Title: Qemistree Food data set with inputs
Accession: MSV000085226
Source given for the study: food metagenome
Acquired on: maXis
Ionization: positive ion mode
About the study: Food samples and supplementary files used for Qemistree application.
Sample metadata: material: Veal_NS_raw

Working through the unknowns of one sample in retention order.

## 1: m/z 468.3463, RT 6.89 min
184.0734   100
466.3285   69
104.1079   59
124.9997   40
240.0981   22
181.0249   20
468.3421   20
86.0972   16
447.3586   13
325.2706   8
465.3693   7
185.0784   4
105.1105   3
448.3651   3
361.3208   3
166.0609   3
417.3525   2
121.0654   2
Assigned ions: 124.9997 C2H6O4P+, 104.1079 C5H14NO+, 86.0972 C5H12N+. A weak lead: LPC O-15:0, C23H50NO6P, [M+H]+. (p = 0.60)

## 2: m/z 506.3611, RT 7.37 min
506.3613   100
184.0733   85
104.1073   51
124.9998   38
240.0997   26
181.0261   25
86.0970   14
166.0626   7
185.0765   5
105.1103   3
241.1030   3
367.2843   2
A weak lead: LPC O-18:2, C26H52NO6P, [M+H]+. (p = 0.51)

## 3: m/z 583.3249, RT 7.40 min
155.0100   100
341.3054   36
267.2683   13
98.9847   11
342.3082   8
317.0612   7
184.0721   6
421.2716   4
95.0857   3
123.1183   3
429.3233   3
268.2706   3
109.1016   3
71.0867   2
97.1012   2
Likely the lipid LPI 18:0 (C27H53O12P, [M+H-H2O]+). (p = 0.78)

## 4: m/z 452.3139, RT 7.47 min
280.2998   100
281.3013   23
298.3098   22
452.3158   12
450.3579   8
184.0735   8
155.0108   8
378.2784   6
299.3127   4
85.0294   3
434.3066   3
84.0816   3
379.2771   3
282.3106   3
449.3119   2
Peaks explained: 298.3098 C19H40NO+, 280.2998 C19H38N+. Likely the lipid LPE O-17:1 (C22H46NO6P, [M+H]+). (p = 0.90)

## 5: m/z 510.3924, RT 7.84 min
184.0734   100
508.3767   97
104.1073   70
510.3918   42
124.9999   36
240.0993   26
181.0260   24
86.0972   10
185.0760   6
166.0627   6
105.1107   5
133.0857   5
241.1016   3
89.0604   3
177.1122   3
Peaks explained: 240.0993 C8H19NO5P+, 124.9999 C2H6O4P+, 104.1073 C5H14NO+. Ion C26H57NO6P+, likely [M+H]+ of C26H56NO6P; structure open. Class: Glycerophospholipids. (p = 0.98)

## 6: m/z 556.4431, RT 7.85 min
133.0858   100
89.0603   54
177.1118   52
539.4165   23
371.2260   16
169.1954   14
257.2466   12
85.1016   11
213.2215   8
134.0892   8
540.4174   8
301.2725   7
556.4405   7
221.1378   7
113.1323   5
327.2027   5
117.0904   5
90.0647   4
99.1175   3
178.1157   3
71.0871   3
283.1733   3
Tentatively Octaethylene glycol monododecyl ether, CCCCCCCCCCCCOCCOCCOCCOCCOCCOCCOCCOCCO or a related isomer (C28H58O9, [M+NH4]+). Class: Organooxygen compounds. (p = 0.56).
Structure candidates for C28H58O9 [M+NH4]+, most likely first: Octaethylene glycol monododecyl ether, CCCCCCCCCCCCOCCOCCOCCOCCOCCOCCOCCOCCO 0.56; other 0.44

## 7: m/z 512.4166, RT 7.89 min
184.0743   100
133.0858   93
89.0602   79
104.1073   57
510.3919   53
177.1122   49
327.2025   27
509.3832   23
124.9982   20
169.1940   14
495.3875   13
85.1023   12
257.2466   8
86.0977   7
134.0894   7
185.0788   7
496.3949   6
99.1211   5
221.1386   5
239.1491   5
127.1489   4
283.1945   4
Fragments with one fitting formula: 104.1073 C5H14NO+, 89.0602 C4H9O2+. Often a marker: 104.1073 (choline), 89.0602 (polyethylene glycol unit); isomers are possible.

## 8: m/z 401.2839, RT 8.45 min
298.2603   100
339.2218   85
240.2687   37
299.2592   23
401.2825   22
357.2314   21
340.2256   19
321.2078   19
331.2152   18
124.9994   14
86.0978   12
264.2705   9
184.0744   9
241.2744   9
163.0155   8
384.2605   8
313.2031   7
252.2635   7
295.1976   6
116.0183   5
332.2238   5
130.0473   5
Ion C21H41N2O3S+, likely [M+H]+ of C21H40N2O3S; structure open. Class: Carboxylic acids and derivatives. A better scan would help confirm this. (p = 0.74).
Structure candidates for C21H40N2O3S [M+H]+, most likely first: CCCCCCCCCCCCCCCC1NC(C(=O)NCC(=O)O)CS1 (in silico) 0.15; other 0.85

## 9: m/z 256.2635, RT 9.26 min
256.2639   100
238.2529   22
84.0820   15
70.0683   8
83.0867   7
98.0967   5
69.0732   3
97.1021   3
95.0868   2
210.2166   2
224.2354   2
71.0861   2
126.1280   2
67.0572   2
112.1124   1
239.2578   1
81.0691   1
The ion is C16H34NO+. A better scan would help confirm this.

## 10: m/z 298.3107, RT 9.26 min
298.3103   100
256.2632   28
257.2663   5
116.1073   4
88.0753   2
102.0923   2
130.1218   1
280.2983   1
Ion C19H40NO+, likely [M+H]+ of C19H39NO; structure open. Class: Fatty Acyls. (p = 0.99).
Structure candidates for C19H39NO [M+H]+, most likely first: Hexadecanoic acid propylamide, CCCCCCCCCCCCCCCC(=O)NCCC 0.15; Palmitoylisopropylamide, CCCCCCCCCCCCCCCC(=O)NC(C)C 0.09; other 0.76

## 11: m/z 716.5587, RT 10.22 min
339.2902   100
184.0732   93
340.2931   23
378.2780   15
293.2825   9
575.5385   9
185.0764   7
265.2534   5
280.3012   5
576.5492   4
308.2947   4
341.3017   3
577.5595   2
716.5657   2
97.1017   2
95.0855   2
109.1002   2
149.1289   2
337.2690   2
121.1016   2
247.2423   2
Main product ions: 576.5492 C34H75NO3P+, 575.5385 C38H71O3+, 339.2902 C21H39O3+, 293.2825 C20H37O+, 280.3012 C19H38N+, 265.2534 C18H33O+. Ion formula probably C40H79NO7P+. Class: Glycerophospholipids. (p = 0.88)

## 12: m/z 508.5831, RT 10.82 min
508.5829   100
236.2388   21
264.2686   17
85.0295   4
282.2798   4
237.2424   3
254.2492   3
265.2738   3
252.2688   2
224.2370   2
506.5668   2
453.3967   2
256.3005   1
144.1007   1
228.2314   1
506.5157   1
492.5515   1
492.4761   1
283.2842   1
Ion formula probably C35H74N+. A better scan would help confirm this.

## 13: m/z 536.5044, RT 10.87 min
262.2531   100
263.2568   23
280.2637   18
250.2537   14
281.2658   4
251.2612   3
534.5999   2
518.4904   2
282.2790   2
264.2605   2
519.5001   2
Peaks explained: 280.2637 C18H34NO+, 262.2531 C18H32N+. A weak lead: Cer 34:2;O2, C34H65NO3, [M+H]+. (p = 0.54)

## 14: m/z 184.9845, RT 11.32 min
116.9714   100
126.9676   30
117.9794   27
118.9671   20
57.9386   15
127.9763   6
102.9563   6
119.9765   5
Reads as inorganic or metal-containing ion. (p = 0.80)

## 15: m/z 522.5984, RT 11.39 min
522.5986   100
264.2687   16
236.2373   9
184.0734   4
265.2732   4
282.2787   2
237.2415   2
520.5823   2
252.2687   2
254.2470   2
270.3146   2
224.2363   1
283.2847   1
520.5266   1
Ion formula probably C36H76N+.
